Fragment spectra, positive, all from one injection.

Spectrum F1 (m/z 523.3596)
MAJOR (> 50 %)	523.360 [precursor]
MODERATE (10–50 %)	211.094 [C9H16NaO4+]
MINOR (≤ 10 %)	57.070 [C4H9+]	71.086 [C5H11+]	81.070 [C6H9+]	83.086 [C6H11+]	85.101 [C6H13+]	87.045 [C4H7O2+]	89.060	95.085 [C7H11+]	97.102 [C7H13+]	102.068	109.102 [C8H13+]	125.097	133.086	177.114	212.098	267.119	313.272 [C19H37O3+]	314.282
Interpretation: Ion formula probably C28H52NaO7+. tR 342 s.

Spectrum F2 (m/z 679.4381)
MAJOR (> 50 %)	679.438 [precursor]
MODERATE (10–50 %)	83.086 [C6H11+]	97.102 [C7H13+]	111.080 [C7H11O+]	125.096	197.079 [C8H14NaO4+]	211.097 [C11H15O4+]	423.197 [C20H32NaO8+]	491.337	505.350
MINOR (≤ 10 %)	55.055 [C4H7+]	57.070 [C4H9+]	69.070 [C5H9+]	71.086 [C5H11+]	73.029 [C3H5O2+]	81.070 [C6H9+]	85.102 [C6H13+]	89.060	95.086 [C7H11+]	107.086 [C8H11+]	109.102 [C8H13+]	133.087	149.098	175.098	189.115	213.112 [C11H17O4+]	227.131	506.366
Interpretation: Ion formula probably C36H64NaO10+. tR 345 s.

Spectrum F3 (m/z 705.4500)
MAJOR (> 50 %)	73.028 [C3H5O2+]	95.086 [C7H11+]	190.902
MODERATE (10–50 %)	55.055 [C4H7+]	57.070 [C4H9+]	67.055 [C5H7+]	69.071 [C5H9+]	71.086 [C5H11+]	81.071 [C6H9+]	85.102 [C6H13+]	87.045 [C4H7O2+]	97.102 [C7H13+]	107.086 [C8H11+]	109.102 [C8H13+]	121.102 [C9H13+]	123.043	123.081	125.098	133.087	133.102 [C10H13+]	149.097 [C10H13O+]	153.092 [C9H13O2+]	189.114	211.095	247.210	249.111	305.138	449.329 [C27H45O5+]
Interpretation: Ion formula probably C38H66NaO10+. tR 346 s.

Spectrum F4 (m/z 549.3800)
MAJOR (> 50 %)	549.374 [precursor]
MODERATE (10–50 %)	89.060
MINOR (≤ 10 %)	57.071 [C4H9+]	69.070 [C5H9+]	71.086 [C5H11+]	73.029 [C3H5O2+]	81.071 [C6H9+]	83.086 [C6H11+]	85.102 [C6H13+]	87.044 [C4H7O2+]	93.070 [C7H9+]	95.086 [C7H11+]	97.102 [C7H13+]	107.086 [C8H11+]	109.065 [C7H9O+]	122.975	125.098	133.087	147.828	149.097 [C10H13O+]	151.113 [C10H15O+]	153.093	163.075 [C10H11O2+]	177.114	249.149 [C15H21O3+]	263.165 [C16H23O3+]	293.139 [C16H21O5+]
Interpretation: C30H54NaO7+; most likely C30H54O7 as [M+Na]+. No structure assigned. Another ion of the same compound would help confirm this. tR 346 s.

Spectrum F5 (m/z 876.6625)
MAJOR (> 50 %)	89.060 [C4H9O2+]	133.086 [C6H13O3+]
MODERATE (10–50 %)	57.070 [C4H9+]	71.086 [C5H11+]	73.065 [C4H9O+]	85.101 [C6H13+]	87.044 [C4H7O2+]	117.091 [C6H13O2+]	177.112 [C8H17O4+]
MINOR (≤ 10 %)	69.071 [C5H9+]	83.085 [C6H11+]	90.064	97.101 [C7H13+]	447.347 [C28H47O4+]
Interpretation: [M+NH4]+ of C44H90O15; a weak lead is CCCCCCCCCCCCCCCCOCCOCCOCCOCCOCCOCCOCCOCCOCCOCCOCCOCCOCCOCCO or something close to it. tR 347 s.
Possible structures for C44H90O15 [M+NH4]+ (probability): CCCCCCCCCCCCCCCCOCCOCCOCCOCCOCCOCCOCCOCCOCCOCCOCCOCCOCCOCCO, p=0.43 | other, p=0.57

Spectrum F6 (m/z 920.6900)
MAJOR (> 50 %)	89.060 [C4H9O2+]
MODERATE (10–50 %)	57.070 [C4H9+]	71.086 [C5H11+]	73.066 [C4H9O+]	85.101 [C6H13+]	87.045 [C4H7O2+]	133.086 [C6H13O3+]	177.112 [C8H17O4+]
MINOR (≤ 10 %)	83.086 [C6H11+]	97.102 [C7H13+]	117.092 [C6H13O2+]	447.355
Interpretation: [M+NH4]+ of C46H94O16; a weak lead is CCCCCCCCCCCCCCCCOCCOCCOCCOCCOCCOCCOCCOCCOCCOCCOCCOCCOCCOCCOCCO or something close to it. A better scan would help confirm this. tR 347 s.
Possible structures for C46H94O16 [M+NH4]+ (probability): CCCCCCCCCCCCCCCCOCCOCCOCCOCCOCCOCCOCCOCCOCCOCCOCCOCCOCCOCCOCCO, p=0.69 | other, p=0.31

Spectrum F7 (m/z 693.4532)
MAJOR (> 50 %)	693.453 [precursor]
MODERATE (10–50 %)	97.101 [C7H13+]	125.096	211.094 [C9H16NaO4+]	227.128	437.214 [C21H34NaO8+]	505.350
MINOR (≤ 10 %)	55.055 [C4H7+]	57.071 [C4H9+]	69.071 [C5H9+]	71.086 [C5H11+]	81.071 [C6H9+]	83.086 [C6H11+]	85.102 [C6H13+]	89.060	95.086 [C7H11+]	107.087 [C8H11+]	109.102 [C8H13+]	135.081 [C9H11O+]	151.113	153.092 [C9H13O2+]	189.112 [C9H17O4+]	193.086 [C11H13O3+]	212.100	249.112	361.242	438.226	506.351
Interpretation: Ion formula probably C37H66NaO10+. tR 348 s.

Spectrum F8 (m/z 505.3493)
MAJOR (> 50 %)	505.350 [precursor]
MINOR (≤ 10 %)	57.071 [C4H9+]	71.086 [C5H11+]	73.029 [C3H5O2+]	81.070 [C6H9+]	89.061	95.086 [C7H11+]	97.102 [C7H13+]	133.087	223.132	249.113 [C14H17O4+]	465.343
Interpretation: C28H50NaO6+; most likely C28H50O6 as [M+Na]+. No structure assigned. A better scan would help confirm this. tR 348 s.

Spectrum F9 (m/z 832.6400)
MAJOR (> 50 %)	89.060 [C4H9O2+]	133.086 [C6H13O3+]
MODERATE (10–50 %)	57.070 [C4H9+]	71.086 [C5H11+]	85.102 [C6H13+]	87.045 [C4H7O2+]	177.115
MINOR (≤ 10 %)	73.065 [C4H9O+]	95.086 [C7H11+]	97.102 [C7H13+]	117.092 [C6H13O2+]	447.352
Interpretation: [M+NH4]+ of C42H86O14; a weak lead is CCCCCCCCCCCCCCCCOCCOCCOCCOCCOCCOCCOCCOCCOCCOCCOCCOCCOCCO or something close to it. Class: Organooxygen compounds. tR 348 s.
Possible structures for C42H86O14 [M+NH4]+ (probability): CCCCCCCCCCCCCCCCOCCOCCOCCOCCOCCOCCOCCOCCOCCOCCOCCOCCOCCO, p=0.55 | other, p=0.45

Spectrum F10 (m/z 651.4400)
MAJOR (> 50 %)	651.443 [precursor]
MODERATE (10–50 %)	57.071 [C4H9+]	71.086 [C5H11+]	81.071 [C6H9+]	83.086 [C6H11+]	85.102 [C6H13+]	89.060	95.086 [C7H11+]	109.102 [C8H13+]	111.081 [C7H11O+]	133.088	339.183 [C18H27O6+]
MINOR (≤ 10 %)	59.050 [C3H7O+]	67.055 [C5H7+]	69.070 [C5H9+]	87.045 [C4H7O2+]	93.070 [C7H9+]	97.102 [C7H13+]	107.086 [C8H11+]	125.097	133.102 [C10H13+]	149.098 [C10H13O+]	153.092 [C9H13O2+]	167.108 [C10H15O2+]	177.114	211.096 [C11H15O4+]	395.208 [C19H32NaO7+]	447.349
Interpretation: Ion formula probably C35H64NaO9+. tR 348 s.

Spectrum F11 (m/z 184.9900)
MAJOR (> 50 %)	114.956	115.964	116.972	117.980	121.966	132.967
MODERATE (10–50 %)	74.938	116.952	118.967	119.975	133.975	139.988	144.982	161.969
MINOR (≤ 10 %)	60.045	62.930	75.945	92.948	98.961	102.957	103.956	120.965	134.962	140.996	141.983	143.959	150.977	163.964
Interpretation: Reads as inorganic or metal-containing ion. tR 348 s.

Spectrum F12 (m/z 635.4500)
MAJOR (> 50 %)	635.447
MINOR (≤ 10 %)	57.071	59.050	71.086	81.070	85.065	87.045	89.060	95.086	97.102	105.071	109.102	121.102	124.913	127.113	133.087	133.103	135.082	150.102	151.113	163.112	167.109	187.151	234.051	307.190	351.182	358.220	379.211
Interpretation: By mass alone: 151.113 C10H15O+, 121.102 C9H13+, 109.102 C8H13+, 105.071 C8H9+, 97.102 C7H13+, 95.086 C7H11+, 89.060 C4H9O2+, 87.045 C4H7O2+, 81.070 C6H9+, 71.086 C5H11+, 59.050 C3H7O+, 57.071 C4H9+. No formula scored well. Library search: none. tR 349 s.

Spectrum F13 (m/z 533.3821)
MAJOR (> 50 %)	533.382 [precursor]
MINOR (≤ 10 %)	57.071 [C4H9+]	71.086 [C5H11+]	73.029 [C3H5O2+]	85.102 [C6H13+]	87.045 [C4H7O2+]	89.060	97.102 [C7H13+]	107.086 [C8H11+]	125.097	133.086	140.178	177.100	177.114	196.124	213.116	227.131	233.115	249.113 [C14H17O4+]	347.145	391.731	404.210	513.405
Interpretation: C30H54NaO6+; most likely C30H54O6 as [M+Na]+. No structure assigned. Another ion of the same compound would help confirm this. tR 349 s.

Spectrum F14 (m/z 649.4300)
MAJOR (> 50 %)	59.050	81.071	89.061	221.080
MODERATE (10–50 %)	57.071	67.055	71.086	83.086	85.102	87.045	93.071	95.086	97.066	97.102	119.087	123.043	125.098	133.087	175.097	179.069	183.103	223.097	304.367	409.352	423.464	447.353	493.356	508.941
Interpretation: By mass alone: 97.102 C7H13+, 95.086 C7H11+, 93.071 C7H9+, 89.061 C4H9O2+, 87.045 C4H7O2+, 85.102 C6H13+, 83.086 C6H11+, 81.071 C6H9+, 71.086 C5H11+, 67.055 C5H7+, 59.050 C3H7O+, 57.071 C4H9+. Tentative formulas, best first: C37H61O9+ (87% of fragment height). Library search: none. tR 349 s.

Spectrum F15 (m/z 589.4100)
MAJOR (> 50 %)	333.166 [C17H26NaO5+]
MODERATE (10–50 %)	71.086 [C5H11+]	89.061	233.118 [C14H17O3+]	261.149 [C16H21O3+]	334.176	385.182
MINOR (≤ 10 %)	57.071 [C4H9+]	81.070 [C6H9+]	85.101 [C6H13+]	87.044 [C4H7O2+]	95.050 [C6H7O+]	95.086 [C7H11+]	133.087	149.097 [C10H13O+]	263.163	293.765	335.190	386.186	449.332	450.336
Interpretation: Ion formula probably C33H58NaO7+. A better scan would help confirm this. tR 350 s.

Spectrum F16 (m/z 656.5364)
MAJOR (> 50 %)	59.050 [C3H7O+]	89.060	95.085 [C7H11+]	133.086
MODERATE (10–50 %)	57.034 [C3H5O+]	57.071 [C4H9+]	71.086 [C5H11+]	81.071 [C6H9+]	83.086 [C6H11+]	85.102 [C6H13+]	87.044 [C4H7O2+]	93.070 [C7H9+]	107.086 [C8H11+]	109.065 [C7H9O+]	109.102 [C8H13+]	111.081 [C7H11O+]	123.081	125.097	133.103	149.098	151.114	167.109	177.115	227.131	311.299	312.302	313.277	385.183
Interpretation: Ion formula probably C34H74NO10+. A better scan would help confirm this. tR 350 s.

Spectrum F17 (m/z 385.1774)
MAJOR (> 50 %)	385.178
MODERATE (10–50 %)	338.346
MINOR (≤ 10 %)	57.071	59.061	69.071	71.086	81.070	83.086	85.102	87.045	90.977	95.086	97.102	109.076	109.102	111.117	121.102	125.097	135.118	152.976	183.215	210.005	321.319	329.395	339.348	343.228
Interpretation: By mass alone: 135.118 C10H15+, 121.102 C9H13+, 111.117 C8H15+, 109.102 C8H13+, 109.076 C6H9N2+, 97.102 C7H13+, 95.086 C7H11+, 87.045 C4H7O2+, 85.102 C6H13+, 83.086 C6H11+, 81.070 C6H9+, 71.086 C5H11+, 69.071 C5H9+, 59.061 C2H7N2+, 57.071 C4H9+. No formula scored well. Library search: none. tR 350 s.

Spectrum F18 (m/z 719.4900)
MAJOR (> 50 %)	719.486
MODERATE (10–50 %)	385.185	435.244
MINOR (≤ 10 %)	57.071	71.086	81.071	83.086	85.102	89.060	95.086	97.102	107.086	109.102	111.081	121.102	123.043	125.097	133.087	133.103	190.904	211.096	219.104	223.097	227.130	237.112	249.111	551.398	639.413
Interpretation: By mass alone: 121.102 C9H13+, 109.102 C8H13+, 107.086 C8H11+, 97.102 C7H13+, 95.086 C7H11+, 89.060 C4H9O2+, 85.102 C6H13+, 83.086 C6H11+, 81.071 C6H9+, 71.086 C5H11+, 57.071 C4H9+. No formula scored well. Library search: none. tR 351 s.

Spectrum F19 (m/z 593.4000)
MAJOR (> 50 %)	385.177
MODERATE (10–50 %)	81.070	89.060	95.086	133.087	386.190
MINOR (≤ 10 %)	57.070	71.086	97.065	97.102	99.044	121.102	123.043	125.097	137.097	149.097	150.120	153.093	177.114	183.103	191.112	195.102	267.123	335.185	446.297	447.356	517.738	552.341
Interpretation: By mass alone: 137.097 C9H13O+, 121.102 C9H13+, 97.102 C7H13+, 95.086 C7H11+, 89.060 C4H9O2+, 81.070 C6H9+, 71.086 C5H11+, 57.070 C4H9+. No formula scored well. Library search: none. tR 351 s.

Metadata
Sample origin: Homo sapiens
Acquired on: Q Exactive
Preparation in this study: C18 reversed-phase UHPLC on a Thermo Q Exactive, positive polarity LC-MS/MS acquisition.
Method: C18 RP-UHPLC, positive mode, Q Exactive
Material: feces
Data set: ONR HumanStudy
